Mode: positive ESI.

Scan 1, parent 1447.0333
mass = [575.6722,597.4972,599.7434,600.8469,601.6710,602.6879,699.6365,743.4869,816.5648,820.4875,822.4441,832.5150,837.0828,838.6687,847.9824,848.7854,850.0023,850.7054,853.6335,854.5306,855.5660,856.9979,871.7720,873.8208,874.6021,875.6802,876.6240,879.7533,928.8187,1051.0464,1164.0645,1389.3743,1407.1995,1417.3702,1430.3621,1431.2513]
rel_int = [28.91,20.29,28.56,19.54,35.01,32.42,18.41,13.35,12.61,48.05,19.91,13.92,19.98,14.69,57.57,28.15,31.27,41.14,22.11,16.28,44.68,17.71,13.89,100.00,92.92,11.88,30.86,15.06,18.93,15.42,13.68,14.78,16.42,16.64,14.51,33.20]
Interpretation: Tentative composition C79H150NO17P2+. A better scan would help confirm this. Some main peaks are unassigned, so the spectrum may be mixed. Eluted at 66.6 min.

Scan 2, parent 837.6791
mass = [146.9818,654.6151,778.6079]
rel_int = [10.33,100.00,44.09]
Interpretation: Likely the lipid SM 42:1;O2 (C47H95N2O6P, [M+Na]+). Estimated probability 0.83. Eluted at 66.6 min.
Peak assignments: 146.9818 = C2H5NaO4P+; 778.6079 = C44H86NNaO6P+ (C3H9N lost)

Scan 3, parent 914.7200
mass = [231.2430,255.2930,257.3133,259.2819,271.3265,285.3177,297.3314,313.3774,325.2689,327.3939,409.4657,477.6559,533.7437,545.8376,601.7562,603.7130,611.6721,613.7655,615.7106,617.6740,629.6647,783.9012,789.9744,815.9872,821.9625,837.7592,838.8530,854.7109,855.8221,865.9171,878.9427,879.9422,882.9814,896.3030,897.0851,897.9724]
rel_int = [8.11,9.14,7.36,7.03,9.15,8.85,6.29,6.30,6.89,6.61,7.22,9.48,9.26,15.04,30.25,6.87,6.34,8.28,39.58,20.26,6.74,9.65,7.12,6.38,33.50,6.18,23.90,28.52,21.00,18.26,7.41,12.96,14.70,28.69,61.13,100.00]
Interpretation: Tentative composition C59H96NO6+. Some main peaks are unassigned, so the spectrum may be mixed. Eluted at 66.7 min.

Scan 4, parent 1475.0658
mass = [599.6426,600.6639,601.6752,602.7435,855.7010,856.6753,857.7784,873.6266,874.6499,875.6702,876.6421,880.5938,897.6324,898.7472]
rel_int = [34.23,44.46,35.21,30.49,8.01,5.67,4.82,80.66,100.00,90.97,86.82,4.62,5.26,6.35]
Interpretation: Tentative composition C81H154NO17P2+. A better scan would help confirm this. Some main peaks are unassigned, so the spectrum may be mixed. Eluted at 66.7 min.

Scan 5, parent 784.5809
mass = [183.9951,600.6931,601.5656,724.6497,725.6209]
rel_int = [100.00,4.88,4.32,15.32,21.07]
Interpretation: Likely the lipid PC 36:3 (C44H82NO8P, [M+H]+). A better scan would help confirm this. Estimated probability 0.73. Eluted at 66.8 min.
Peak assignments: 601.5656 = C37H78O3P+ (C7H5NO5 lost)

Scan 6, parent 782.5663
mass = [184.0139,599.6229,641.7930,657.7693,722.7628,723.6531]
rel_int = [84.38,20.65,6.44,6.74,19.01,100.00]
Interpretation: Tentative composition C44H81NO8P+. Some main peaks are unassigned, so the spectrum may be mixed. Eluted at 67.4 min.

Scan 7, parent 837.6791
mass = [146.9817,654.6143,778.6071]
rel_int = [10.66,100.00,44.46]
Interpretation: Likely the lipid SM 42:1;O2 (C47H95N2O6P, [M+Na]+). Estimated probability 0.83. Eluted at 67.6 min.
Peak assignments: 146.9817 = C2H5NaO4P+; 778.6071 = C44H86NNaO6P+ (C3H9N lost)

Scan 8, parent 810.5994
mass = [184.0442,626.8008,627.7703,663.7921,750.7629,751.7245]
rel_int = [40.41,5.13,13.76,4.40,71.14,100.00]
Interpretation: Tentative composition C46H85NO8P+. Some main peaks are unassigned, so the spectrum may be mixed. Eluted at 67.7 min.

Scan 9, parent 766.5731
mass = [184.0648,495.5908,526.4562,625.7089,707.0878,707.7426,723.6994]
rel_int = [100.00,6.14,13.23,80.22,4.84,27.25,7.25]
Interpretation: A weak lead: PC 36:3, C44H82NO8P, [M+H-H2O]+. Eluted at 68.1 min.

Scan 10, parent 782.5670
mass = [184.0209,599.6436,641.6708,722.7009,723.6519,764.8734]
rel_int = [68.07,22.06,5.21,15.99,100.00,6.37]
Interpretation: Tentative composition C44H81NO8P+. Some main peaks are unassigned, so the spectrum may be mixed. Eluted at 68.5 min.

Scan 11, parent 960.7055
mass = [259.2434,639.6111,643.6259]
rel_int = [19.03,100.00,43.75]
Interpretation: Tentative composition C63H94NO6+. A better scan would help confirm this. Estimated probability 0.71. Eluted at 68.7 min.

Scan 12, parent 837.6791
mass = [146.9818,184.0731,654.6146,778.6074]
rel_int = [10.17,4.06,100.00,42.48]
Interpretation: Likely the lipid SM 42:1;O2 (C47H95N2O6P, [M+Na]+). Estimated probability 0.83. Eluted at 68.8 min.
Peak assignments: 146.9818 = C2H5NaO4P+; 778.6074 = C44H86NNaO6P+ (C3H9N lost)

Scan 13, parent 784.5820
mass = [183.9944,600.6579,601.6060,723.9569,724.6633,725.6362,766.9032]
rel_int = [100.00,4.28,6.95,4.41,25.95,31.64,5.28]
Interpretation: Likely the lipid PC 36:3 (C44H82NO8P, [M+H]+). Estimated probability 0.71. Eluted at 68.9 min.

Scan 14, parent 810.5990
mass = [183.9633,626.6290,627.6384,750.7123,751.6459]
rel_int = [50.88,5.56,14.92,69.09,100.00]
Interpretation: Tentative composition C46H85NO8P+. A better scan would help confirm this. Some main peaks are unassigned, so the spectrum may be mixed. Eluted at 69.0 min.

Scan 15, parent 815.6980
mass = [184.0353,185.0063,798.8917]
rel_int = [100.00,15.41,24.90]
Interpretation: Tentative composition C47H96N2O6P+. Eluted at 69.1 min.

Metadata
Organism or sample type: Papio anubis
Acquired on: LTQ Orbitrap Velos (Thermo Scientific)
Material: fetal cardiac tissue
Study: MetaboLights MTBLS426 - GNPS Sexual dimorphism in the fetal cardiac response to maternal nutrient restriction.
